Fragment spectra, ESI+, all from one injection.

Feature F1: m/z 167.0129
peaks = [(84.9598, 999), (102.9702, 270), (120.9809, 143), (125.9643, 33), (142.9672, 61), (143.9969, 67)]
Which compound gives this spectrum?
Likely inorganic or metal-containing ion. Confidence 0.80. RT 1.7 min.

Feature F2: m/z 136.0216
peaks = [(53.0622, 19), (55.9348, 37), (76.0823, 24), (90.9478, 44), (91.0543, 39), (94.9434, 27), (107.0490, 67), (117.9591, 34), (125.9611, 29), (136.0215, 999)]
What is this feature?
Likely inorganic or metal-containing ion. Confidence 0.80. RT 1.7 min.

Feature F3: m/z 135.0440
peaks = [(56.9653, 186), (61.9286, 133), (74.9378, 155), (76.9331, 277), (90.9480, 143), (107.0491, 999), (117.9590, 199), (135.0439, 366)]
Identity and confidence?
The ion is C8H7O2+. RT 1.8 min.

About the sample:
Mass spectrometer: Q Exactive
Study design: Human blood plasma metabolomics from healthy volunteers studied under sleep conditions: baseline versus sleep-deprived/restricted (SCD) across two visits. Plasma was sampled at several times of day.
Method: C18 positive mode Q Exactive
Run type: blank
Dataset: ONR Primary - Human-Plasma
